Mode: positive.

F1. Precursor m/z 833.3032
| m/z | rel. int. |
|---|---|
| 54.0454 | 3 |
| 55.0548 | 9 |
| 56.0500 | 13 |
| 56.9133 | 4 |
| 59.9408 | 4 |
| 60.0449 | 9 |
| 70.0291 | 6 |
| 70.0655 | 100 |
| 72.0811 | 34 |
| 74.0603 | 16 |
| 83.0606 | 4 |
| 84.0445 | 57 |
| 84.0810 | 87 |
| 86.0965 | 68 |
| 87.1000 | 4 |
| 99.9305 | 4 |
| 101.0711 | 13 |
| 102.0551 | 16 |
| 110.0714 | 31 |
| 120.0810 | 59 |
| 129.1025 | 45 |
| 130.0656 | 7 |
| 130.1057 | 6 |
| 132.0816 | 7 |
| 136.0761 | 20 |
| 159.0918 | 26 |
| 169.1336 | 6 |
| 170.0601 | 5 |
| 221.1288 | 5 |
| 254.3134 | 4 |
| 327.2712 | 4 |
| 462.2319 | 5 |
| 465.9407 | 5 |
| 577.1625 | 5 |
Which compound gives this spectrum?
Small ions: 86.0965 C5H12N+, 84.0810 C5H10N+, 70.0655 C4H8N+. Commonly read as 86.0965 (leucine or isoleucine immonium), 84.0810 (lysine or pipecolate immonium), 70.0655 (proline immonium), though other structures fit. Elutes at 260 s.

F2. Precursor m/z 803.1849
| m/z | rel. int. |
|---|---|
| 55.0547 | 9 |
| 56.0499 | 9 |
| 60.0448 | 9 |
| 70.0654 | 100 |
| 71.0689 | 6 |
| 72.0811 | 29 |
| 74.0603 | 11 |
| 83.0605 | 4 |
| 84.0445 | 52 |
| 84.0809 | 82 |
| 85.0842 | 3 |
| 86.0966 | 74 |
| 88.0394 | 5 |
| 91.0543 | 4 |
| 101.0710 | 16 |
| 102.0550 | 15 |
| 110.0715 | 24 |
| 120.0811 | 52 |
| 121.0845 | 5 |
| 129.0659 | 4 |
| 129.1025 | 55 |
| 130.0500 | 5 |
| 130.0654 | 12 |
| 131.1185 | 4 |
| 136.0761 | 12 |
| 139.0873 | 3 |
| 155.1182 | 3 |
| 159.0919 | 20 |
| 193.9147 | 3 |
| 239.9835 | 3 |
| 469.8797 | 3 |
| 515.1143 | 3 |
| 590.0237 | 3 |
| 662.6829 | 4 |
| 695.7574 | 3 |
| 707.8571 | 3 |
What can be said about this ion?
Small ions: 86.0966 C5H12N+, 84.0809 C5H10N+, 70.0654 C4H8N+. Commonly read as 86.0966 (leucine or isoleucine immonium), 84.0809 (lysine or pipecolate immonium), 70.0654 (proline immonium), though other structures fit. Elutes at 264 s.

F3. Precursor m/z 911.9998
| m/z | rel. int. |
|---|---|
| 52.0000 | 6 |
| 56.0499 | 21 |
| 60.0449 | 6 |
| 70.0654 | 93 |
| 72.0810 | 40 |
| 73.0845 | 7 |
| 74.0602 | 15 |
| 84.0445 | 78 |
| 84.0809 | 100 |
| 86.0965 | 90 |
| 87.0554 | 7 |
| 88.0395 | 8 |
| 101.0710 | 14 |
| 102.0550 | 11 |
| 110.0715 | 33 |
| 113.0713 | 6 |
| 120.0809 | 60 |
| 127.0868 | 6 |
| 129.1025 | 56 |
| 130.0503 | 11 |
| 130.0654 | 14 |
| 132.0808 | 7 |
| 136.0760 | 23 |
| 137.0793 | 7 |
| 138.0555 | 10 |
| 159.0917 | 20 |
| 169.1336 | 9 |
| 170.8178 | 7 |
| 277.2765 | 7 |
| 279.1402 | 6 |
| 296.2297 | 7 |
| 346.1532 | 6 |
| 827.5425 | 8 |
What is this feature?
Small ions: 86.0965 C5H12N+, 84.0809 C5H10N+, 70.0654 C4H8N+. Commonly read as 86.0965 (leucine or isoleucine immonium), 84.0809 (lysine or pipecolate immonium), 70.0654 (proline immonium), though other structures fit. Elutes at 279 s.

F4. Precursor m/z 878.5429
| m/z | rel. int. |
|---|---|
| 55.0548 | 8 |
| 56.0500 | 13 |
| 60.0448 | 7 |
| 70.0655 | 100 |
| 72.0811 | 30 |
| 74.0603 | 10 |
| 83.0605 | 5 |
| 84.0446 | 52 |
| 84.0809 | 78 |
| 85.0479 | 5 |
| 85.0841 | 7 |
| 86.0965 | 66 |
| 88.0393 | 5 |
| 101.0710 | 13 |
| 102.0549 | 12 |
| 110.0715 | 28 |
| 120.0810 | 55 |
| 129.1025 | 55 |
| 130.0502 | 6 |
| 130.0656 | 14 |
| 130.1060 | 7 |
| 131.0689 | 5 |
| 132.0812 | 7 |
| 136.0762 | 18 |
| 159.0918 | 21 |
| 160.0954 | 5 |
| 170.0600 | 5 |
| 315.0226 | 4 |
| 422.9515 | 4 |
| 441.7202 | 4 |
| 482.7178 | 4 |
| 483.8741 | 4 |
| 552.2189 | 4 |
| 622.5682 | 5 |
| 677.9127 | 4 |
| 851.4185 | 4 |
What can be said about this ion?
Small ions: 86.0965 C5H12N+, 84.0809 C5H10N+, 70.0655 C4H8N+. Commonly read as 86.0965 (leucine or isoleucine immonium), 84.0809 (lysine or pipecolate immonium), 70.0655 (proline immonium), though other structures fit. Elutes at 283 s.

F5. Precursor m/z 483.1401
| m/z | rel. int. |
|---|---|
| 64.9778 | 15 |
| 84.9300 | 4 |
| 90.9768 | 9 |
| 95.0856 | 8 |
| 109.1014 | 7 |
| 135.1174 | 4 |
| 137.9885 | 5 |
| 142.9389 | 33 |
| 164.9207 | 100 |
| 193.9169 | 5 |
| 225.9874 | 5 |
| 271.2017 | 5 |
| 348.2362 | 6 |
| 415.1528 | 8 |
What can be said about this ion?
Small ions: 109.1014 C8H13+, 95.0856 C7H11+. Elutes at 327 s.

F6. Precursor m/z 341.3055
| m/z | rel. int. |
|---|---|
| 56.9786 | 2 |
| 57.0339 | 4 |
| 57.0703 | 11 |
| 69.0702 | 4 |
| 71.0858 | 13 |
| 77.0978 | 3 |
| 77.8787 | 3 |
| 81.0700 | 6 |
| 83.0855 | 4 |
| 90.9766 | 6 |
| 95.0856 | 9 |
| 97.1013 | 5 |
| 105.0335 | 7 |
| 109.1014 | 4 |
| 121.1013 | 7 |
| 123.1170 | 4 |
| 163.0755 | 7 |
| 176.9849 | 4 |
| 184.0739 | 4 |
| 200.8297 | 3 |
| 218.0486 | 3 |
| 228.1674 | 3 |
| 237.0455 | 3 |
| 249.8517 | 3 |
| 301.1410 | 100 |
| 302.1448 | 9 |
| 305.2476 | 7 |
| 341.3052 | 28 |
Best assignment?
Ion formula C21H41O3+; adduct and structure open. Much of the strong signal is not assigned to this ion. Elutes at 342 s.

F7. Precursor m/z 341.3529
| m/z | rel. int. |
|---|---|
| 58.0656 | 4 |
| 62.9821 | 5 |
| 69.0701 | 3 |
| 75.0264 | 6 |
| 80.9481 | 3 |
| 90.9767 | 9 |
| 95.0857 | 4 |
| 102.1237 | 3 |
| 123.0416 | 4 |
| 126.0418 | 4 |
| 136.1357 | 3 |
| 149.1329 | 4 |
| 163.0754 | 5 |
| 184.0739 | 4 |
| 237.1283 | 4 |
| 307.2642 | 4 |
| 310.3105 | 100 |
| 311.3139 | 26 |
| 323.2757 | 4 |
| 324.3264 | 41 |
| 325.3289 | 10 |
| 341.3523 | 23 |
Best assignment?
Losses from the precursor: NH3 to 324.3264, CH5N to 310.3105. Tentative formulas, best first: C21H45N2O+ (42% of fragment height). Top candidate: [M+H]+ of C21H44N2O. Elutes at 349 s.

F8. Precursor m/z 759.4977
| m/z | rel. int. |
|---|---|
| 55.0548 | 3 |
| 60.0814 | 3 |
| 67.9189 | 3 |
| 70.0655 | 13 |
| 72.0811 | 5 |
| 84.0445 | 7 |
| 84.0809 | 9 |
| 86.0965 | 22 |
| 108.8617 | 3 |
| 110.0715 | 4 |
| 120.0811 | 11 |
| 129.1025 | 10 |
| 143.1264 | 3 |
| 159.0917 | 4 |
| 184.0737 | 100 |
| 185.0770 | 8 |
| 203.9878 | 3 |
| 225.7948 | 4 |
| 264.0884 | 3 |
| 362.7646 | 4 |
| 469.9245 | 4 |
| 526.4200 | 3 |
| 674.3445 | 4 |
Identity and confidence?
Small ions: 120.0811 C8H10N+, 86.0965 C5H12N+, 70.0655 C4H8N+. Elutes at 504 s.

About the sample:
Species: Homo sapiens
MS platform: Q Exactive
Study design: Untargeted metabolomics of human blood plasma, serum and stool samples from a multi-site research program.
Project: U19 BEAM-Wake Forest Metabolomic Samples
